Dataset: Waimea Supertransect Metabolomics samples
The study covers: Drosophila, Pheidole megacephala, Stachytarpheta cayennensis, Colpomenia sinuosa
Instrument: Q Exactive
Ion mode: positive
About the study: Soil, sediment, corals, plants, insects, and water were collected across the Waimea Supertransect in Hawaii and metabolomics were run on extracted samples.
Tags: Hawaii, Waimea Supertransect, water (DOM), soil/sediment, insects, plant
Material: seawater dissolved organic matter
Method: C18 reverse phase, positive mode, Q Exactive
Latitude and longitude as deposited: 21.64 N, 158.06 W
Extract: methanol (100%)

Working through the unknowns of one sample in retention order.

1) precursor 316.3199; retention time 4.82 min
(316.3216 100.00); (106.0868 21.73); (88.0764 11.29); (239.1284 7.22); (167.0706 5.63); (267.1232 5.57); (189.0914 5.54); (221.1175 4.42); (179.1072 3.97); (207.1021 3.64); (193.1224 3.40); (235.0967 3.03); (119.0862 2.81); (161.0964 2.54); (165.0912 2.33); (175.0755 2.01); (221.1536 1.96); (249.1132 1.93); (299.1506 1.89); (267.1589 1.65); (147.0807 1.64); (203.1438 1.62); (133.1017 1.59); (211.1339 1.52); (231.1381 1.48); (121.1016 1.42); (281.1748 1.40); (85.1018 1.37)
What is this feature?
Ion formula C19H42NO2+; adduct and structure open.

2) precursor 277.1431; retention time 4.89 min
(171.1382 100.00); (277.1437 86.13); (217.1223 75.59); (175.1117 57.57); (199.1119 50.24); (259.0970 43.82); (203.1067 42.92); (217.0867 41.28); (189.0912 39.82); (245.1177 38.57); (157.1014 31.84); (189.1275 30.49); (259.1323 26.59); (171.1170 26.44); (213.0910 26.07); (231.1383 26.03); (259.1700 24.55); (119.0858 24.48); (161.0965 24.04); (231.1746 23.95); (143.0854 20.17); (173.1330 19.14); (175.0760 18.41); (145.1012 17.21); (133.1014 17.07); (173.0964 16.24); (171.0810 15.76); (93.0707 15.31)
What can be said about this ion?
Ion formula C16H21O4+; adduct and structure open. Confidence 1.00.
Annotated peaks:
93.0707 = C7H9+
119.0858 = C9H11+
133.1014 = C10H13+
143.0854 = C11H11+
145.1012 = C11H13+
157.1014 = C12H13+
161.0965 = C11H13O+
171.0810 = C12H11O+
171.1170 = C13H15+
173.0964 = C12H13O+
173.1330 = C13H17+
175.0760 = C11H11O2+
175.1117 = C12H15O+
189.0912 = C12H13O2+ loss of C4H8O2
189.1275 = C13H17O+ loss of C3H4O3
199.1119 = C14H15O+ loss of C2H6O3
203.1067 = C13H15O2+ loss of C3H6O2
213.0910 = C14H13O2+ loss of C2H8O2
217.0867 = C13H13O3+ loss of C3H8O
217.1223 = C14H17O2+ loss of C2H4O2
231.1383 = C15H19O2+ loss of CH2O2
245.1177 = C15H17O3+ loss of CH4O
277.1437 = C16H21O4+ precursor

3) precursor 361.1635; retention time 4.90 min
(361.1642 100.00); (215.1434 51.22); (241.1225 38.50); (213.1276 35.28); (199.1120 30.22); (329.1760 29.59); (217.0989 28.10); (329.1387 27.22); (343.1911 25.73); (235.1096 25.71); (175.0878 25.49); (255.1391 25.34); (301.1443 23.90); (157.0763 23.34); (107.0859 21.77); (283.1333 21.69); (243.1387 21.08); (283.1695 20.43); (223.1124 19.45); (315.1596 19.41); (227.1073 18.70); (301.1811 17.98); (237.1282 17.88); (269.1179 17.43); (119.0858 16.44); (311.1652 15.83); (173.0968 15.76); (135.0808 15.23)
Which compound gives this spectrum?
Ion C20H25O6+, likely [M+H]+ of C20H24O6; structure open. Confidence 0.76.
Annotated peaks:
107.0859 = C8H11+
119.0858 = C9H11+
135.0808 = C9H11O+
173.0968 = C12H13O+
199.1120 = C14H15O+
213.1276 = C15H17O+
215.1434 = C15H19O+
223.1124 = C16H15O+
227.1073 = C15H15O2+
237.1282 = C17H17O+
241.1225 = C16H17O2+
243.1387 = C16H19O2+
255.1391 = C17H19O2+
269.1179 = C17H17O3+ loss of C3H8O3
283.1333 = C18H19O3+ loss of C2H6O3
283.1695 = C19H23O2+ loss of CH2O4
301.1443 = C18H21O4+ loss of C2H4O2
315.1596 = C19H23O4+ loss of CH2O2
329.1387 = C19H21O5+ loss of CH4O
361.1642 = C20H25O6+ precursor

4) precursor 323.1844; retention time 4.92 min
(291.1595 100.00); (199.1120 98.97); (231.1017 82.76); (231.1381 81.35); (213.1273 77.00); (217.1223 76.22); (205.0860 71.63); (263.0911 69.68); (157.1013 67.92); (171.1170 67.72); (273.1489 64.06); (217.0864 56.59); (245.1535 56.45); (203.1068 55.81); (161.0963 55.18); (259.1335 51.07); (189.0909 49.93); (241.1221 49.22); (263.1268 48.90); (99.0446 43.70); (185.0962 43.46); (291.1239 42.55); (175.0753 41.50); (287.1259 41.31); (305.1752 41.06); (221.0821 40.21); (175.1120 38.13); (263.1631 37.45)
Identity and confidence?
Ion formula probably C18H27O5+. Confidence 0.82.
Annotated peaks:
99.0446 = C5H7O2+
157.1013 = C12H13+
161.0963 = C11H13O+
171.1170 = C13H15+
175.0753 = C11H11O2+
175.1120 = C12H15O+
189.0909 = C12H13O2+
203.1068 = C13H15O2+
205.0860 = C12H13O3+
213.1273 = C15H17O+
217.1223 = C14H17O2+
221.0821 = C12H13O4+
231.1381 = C15H19O2+ loss of C3H8O3
241.1221 = C16H17O2+ loss of C2H10O3
245.1535 = C16H21O2+ loss of C2H6O3
259.1335 = C16H19O3+ loss of C2H8O2
273.1489 = C17H21O3+ loss of CH6O2
291.1595 = C17H23O4+ loss of CH4O
305.1752 = C18H25O4+ loss of H2O

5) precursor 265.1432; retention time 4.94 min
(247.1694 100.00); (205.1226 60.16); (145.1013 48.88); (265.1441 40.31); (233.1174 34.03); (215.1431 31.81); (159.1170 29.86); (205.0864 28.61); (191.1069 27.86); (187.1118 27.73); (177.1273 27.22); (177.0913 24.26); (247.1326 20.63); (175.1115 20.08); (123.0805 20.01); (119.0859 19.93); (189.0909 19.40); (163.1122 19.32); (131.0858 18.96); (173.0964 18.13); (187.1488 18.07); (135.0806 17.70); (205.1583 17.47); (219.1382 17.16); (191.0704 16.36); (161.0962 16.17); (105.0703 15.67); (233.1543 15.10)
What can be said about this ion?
Ion formula C15H21O4+; adduct and structure open. Confidence 1.00.
Annotated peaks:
105.0703 = C8H9+
119.0859 = C9H11+
123.0805 = C8H11O+
131.0858 = C10H11+
135.0806 = C9H11O+
145.1013 = C11H13+
159.1170 = C12H15+
161.0962 = C11H13O+
163.1122 = C11H15O+
173.0964 = C12H13O+ loss of C3H8O3
175.1115 = C12H15O+ loss of C3H6O3
177.0913 = C11H13O2+ loss of C4H8O2
177.1273 = C12H17O+ loss of C3H4O3
187.1118 = C13H15O+ loss of C2H6O3
187.1488 = C14H19+ loss of CH2O4
189.0909 = C12H13O2+ loss of C3H8O2
191.0704 = C11H11O3+ loss of C4H10O
191.1069 = C12H15O2+ loss of C3H6O2
205.0864 = C12H13O3+ loss of C3H8O
205.1226 = C13H17O2+ loss of C2H4O2
219.1382 = C14H19O2+ loss of CH2O2
233.1174 = C14H17O3+ loss of CH4O
265.1441 = C15H21O4+ precursor

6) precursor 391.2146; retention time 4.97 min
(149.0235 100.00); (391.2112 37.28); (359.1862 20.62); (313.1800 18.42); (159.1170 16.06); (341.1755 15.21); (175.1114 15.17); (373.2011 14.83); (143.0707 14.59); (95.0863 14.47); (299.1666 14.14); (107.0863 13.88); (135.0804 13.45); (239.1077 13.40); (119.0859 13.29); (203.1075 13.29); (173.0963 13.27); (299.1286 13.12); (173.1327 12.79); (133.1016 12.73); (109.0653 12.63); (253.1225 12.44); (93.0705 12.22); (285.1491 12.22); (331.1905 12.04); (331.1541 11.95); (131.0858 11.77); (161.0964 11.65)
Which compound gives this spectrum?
Small ions: 173.1327 C13H17+, 159.1170 C12H15+, 143.0707 C7H11O3+, 133.1016 C10H13+, 131.0858 C10H11+, 119.0859 C9H11+, 109.0653 C7H9O+, 107.0863 C8H11+, 95.0863 C7H11+, 93.0705 C7H9+. No formula scored well. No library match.

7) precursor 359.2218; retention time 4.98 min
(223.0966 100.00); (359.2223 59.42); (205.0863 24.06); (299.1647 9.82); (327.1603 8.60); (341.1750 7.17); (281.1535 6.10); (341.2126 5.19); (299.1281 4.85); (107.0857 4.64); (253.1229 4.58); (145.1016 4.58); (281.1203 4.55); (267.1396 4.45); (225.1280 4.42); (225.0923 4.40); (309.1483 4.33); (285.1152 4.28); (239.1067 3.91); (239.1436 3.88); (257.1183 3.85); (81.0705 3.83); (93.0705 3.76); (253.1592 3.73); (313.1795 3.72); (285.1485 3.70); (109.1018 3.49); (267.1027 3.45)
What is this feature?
Ion formula C22H31O4+; adduct and structure open. A better scan would help confirm this. Confidence 0.97.
Annotated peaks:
107.0857 = C8H11+
145.1016 = C11H13+
205.0863 = C12H13O3+
223.0966 = C12H15O4+
225.1280 = C16H17O+
281.1535 = C19H21O2+ loss of C3H10O2
299.1647 = C19H23O3+ loss of C3H8O
341.2126 = C22H29O3+ loss of H2O
359.2223 = C22H31O4+ precursor

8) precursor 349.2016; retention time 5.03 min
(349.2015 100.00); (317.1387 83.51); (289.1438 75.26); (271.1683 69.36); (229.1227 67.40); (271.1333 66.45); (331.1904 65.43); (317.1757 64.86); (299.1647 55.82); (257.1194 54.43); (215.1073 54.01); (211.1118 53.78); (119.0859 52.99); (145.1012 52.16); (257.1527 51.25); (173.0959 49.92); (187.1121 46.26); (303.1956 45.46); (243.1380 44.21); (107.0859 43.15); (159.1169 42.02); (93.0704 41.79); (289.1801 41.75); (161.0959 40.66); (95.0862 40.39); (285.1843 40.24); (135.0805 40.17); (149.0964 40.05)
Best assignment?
Ion formula C20H29O5+; adduct and structure open. Confidence 1.00.
Annotated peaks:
93.0704 = C7H9+
95.0862 = C7H11+
107.0859 = C8H11+
119.0859 = C9H11+
135.0805 = C9H11O+
145.1012 = C11H13+
149.0964 = C10H13O+
159.1169 = C12H15+
161.0959 = C11H13O+
173.0959 = C12H13O+
187.1121 = C13H15O+
215.1073 = C14H15O2+
229.1227 = C15H17O2+
243.1380 = C16H19O2+
271.1333 = C17H19O3+ loss of C3H10O2
289.1438 = C17H21O4+ loss of C3H8O
289.1801 = C18H25O3+ loss of C2H4O2
299.1647 = C19H23O3+ loss of CH6O2
303.1956 = C19H27O3+ loss of CH2O2
317.1757 = C19H25O4+ loss of CH4O
331.1904 = C20H27O4+ loss of H2O
349.2015 = C20H29O5+ precursor

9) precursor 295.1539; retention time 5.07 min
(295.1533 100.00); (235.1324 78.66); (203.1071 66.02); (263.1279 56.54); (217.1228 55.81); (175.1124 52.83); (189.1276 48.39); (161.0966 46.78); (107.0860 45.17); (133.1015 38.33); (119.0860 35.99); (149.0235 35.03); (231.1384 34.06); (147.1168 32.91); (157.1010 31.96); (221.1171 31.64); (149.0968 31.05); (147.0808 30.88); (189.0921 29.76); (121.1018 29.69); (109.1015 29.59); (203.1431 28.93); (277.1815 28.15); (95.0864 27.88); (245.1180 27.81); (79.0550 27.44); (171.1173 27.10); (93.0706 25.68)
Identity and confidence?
Precursor loses CH4O to 263.1279, CH2O2 + H2O to 231.1384, C6H10O4 to 149.0968, C6H10O5 to 133.1015. Small ions: 171.1173 C13H15+, 157.1010 C12H13+, 149.0968 C10H13O+, 147.1168 C11H15+, 133.1015 C10H13+, 121.1018 C9H13+, 119.0860 C9H11+, 109.1015 C8H13+, 107.0860 C8H11+, 95.0864 C7H11+, 93.0706 C7H9+, 79.0550 C6H7+. No formula scored well. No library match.

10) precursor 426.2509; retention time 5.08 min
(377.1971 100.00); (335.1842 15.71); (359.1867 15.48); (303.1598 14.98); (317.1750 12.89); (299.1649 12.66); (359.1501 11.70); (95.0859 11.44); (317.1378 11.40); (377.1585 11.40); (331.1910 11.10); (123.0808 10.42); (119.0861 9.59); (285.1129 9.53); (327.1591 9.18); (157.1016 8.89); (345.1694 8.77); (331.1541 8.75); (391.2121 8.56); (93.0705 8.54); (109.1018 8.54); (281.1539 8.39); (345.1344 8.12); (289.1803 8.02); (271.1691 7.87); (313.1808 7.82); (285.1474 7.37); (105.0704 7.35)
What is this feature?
Ion C22H36NO7+, likely [M+NH4]+ of C22H32O7; structure open. A better scan would help confirm this. Confidence 0.87.
Annotated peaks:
93.0705 = C7H9+
95.0859 = C7H11+
105.0704 = C8H9+
109.1018 = C8H13+
119.0861 = C9H11+
123.0808 = C8H11O+
157.1016 = C12H13+
281.1539 = C19H21O2+
289.1803 = C18H25O3+
299.1649 = C19H23O3+
313.1808 = C20H25O3+
317.1750 = C19H25O4+
327.1591 = C20H23O4+ loss of C2H13NO3
331.1541 = C19H23O5+ loss of C3H13NO2
331.1910 = C20H27O4+ loss of C2H9NO3
345.1694 = C20H25O5+ loss of C2H11NO2
359.1867 = C21H27O5+ loss of CH9NO2
377.1971 = C21H29O6+ loss of CH7NO
391.2121 = C22H31O6+ loss of H2O + NH3

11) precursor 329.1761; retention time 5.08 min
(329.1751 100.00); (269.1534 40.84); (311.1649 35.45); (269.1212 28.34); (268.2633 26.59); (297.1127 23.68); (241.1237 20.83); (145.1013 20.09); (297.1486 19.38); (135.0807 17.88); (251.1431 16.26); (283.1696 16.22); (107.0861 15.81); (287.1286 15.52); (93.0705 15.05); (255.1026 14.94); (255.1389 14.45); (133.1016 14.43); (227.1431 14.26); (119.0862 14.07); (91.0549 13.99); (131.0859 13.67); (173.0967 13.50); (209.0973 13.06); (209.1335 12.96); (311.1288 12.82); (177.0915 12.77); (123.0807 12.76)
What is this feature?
Ion formula probably C20H25O4+. Confidence 0.65.
Annotated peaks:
91.0549 = C7H7+
93.0705 = C7H9+
107.0861 = C8H11+
119.0862 = C9H11+
123.0807 = C8H11O+
131.0859 = C10H11+
133.1016 = C10H13+
135.0807 = C9H11O+
145.1013 = C11H13+
173.0967 = C12H13O+
177.0915 = C11H13O2+
209.0973 = C15H13O+
209.1335 = C16H17+
227.1431 = C16H19O+
241.1237 = C16H17O2+ loss of C4H8O2
251.1431 = C18H19O+ loss of C2H6O3
255.1026 = C16H15O3+ loss of C4H10O
255.1389 = C17H19O2+ loss of C3H6O2
269.1534 = C18H21O2+ loss of C2H4O2
283.1696 = C19H23O2+ loss of CH2O2
287.1286 = C17H19O4+ loss of C3H6
297.1486 = C19H21O3+ loss of CH4O
311.1649 = C20H23O3+ loss of H2O
329.1751 = C20H25O4+ precursor

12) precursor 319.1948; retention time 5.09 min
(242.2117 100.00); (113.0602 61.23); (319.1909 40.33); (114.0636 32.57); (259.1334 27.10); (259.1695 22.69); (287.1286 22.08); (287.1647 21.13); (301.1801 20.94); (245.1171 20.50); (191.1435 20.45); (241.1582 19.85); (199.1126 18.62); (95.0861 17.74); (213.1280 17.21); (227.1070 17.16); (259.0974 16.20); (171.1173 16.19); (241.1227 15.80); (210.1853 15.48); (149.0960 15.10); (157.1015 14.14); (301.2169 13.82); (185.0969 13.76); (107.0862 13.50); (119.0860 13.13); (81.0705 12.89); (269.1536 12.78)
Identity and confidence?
Small ions: 171.1173 C13H15+, 157.1015 C12H13+, 119.0860 C9H11+, 113.0602 C6H9O2+, 107.0862 C8H11+, 95.0861 C7H11+, 81.0705 C6H9+. No formula scored well. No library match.

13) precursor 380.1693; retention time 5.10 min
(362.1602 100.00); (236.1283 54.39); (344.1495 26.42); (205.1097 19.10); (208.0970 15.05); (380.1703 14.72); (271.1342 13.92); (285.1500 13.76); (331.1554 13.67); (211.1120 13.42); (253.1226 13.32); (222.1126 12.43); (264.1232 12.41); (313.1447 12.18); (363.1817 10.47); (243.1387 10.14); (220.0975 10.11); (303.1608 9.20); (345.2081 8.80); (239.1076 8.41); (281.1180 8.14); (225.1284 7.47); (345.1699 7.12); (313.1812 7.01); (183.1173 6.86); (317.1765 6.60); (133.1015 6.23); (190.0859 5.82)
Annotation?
Precursor loses H2O to 362.1602, 2 H2O to 344.1495. Formula candidates: C19H26NO7+ (score 0.87, explains 92%). If right, neutral C19H25NO7, [M+H]+. Under C19H26NO7+: main product ions: 362.1602 C19H24NO6+, 344.1495 C19H22NO5+, 303.1608 C18H23O4+, 285.1500 C18H21O3+, 281.1180 C18H17O3+, 271.1342 C17H19O3+, 264.1232 C14H18NO4+, 253.1226 C17H17O2+, 243.1387 C16H19O2+, 239.1076 C16H15O2+, 236.1283 C13H18NO3+, 225.1284 C16H17O+, 222.1126 C12H16NO3+, 220.0975 C12H14NO3+, 211.1120 C15H15O+, 208.0970 C11H14NO3+, 183.1173 C14H15+, 133.1015 C10H13+. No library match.

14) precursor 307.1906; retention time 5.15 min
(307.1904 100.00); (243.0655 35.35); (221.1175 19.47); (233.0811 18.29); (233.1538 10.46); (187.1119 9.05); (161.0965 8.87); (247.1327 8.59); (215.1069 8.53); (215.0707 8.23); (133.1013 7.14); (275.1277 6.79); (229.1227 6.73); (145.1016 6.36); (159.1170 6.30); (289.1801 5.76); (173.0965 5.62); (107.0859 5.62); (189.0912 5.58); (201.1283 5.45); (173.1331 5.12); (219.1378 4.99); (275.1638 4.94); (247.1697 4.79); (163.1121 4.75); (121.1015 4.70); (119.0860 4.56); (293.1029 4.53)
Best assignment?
Ion formula probably C18H27O4+. Confidence 0.77.
Annotated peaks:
107.0859 = C8H11+
119.0860 = C9H11+
121.1015 = C9H13+
133.1013 = C10H13+
145.1016 = C11H13+
159.1170 = C12H15+
161.0965 = C11H13O+
163.1121 = C11H15O+
173.0965 = C12H13O+
173.1331 = C13H17+
187.1119 = C13H15O+
189.0912 = C12H13O2+
201.1283 = C14H17O+
219.1378 = C14H19O2+ loss of C4H8O2
221.1175 = C13H17O3+ loss of C5H10O
229.1227 = C15H17O2+ loss of C3H10O2
233.1538 = C15H21O2+ loss of C3H6O2
247.1327 = C15H19O3+ loss of C3H8O
247.1697 = C16H23O2+ loss of C2H4O2
289.1801 = C18H25O3+ loss of H2O
307.1904 = C18H27O4+ precursor

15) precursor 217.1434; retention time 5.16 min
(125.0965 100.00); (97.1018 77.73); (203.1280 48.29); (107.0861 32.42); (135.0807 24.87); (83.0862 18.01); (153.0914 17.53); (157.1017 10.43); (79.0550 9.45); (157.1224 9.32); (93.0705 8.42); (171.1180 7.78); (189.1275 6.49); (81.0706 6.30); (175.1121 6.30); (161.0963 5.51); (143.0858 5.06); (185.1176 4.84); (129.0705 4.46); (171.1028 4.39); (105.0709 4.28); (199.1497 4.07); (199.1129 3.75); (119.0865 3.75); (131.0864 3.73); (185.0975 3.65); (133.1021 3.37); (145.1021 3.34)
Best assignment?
Tentatively Dimethyl azelate, COC(=O)CCCCCCCC(=O)OC (C11H20O4, [M+H]+). Class: Fatty Acyls. Confidence 0.70.
Ranked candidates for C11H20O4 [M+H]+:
Dimethyl azelate, COC(=O)CCCCCCCC(=O)OC 0.70
10-Methoxy-10-oxodecanoic acid, COC(=O)CCCCCCCCC(=O)O 0.04
not listed 0.26
Annotated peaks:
79.0550 = C6H7+
81.0706 = C6H9+
83.0862 = C6H11+
93.0705 = C7H9+
97.1018 = C7H13+
105.0709 = C8H9+
107.0861 = C8H11+
125.0965 = C8H13O+ loss of C3H8O3
129.0705 = C10H9+ loss of CH12O4
135.0807 = C9H11O+ loss of C2H10O3
153.0914 = C9H13O2+ loss of C2H8O2
157.1224 = C9H17O2+ loss of C2H4O2
171.1028 = C9H15O3+ loss of C2H6O
185.1176 = C10H17O3+ loss of CH4O
203.1280 = C10H19O4+ loss of CH2
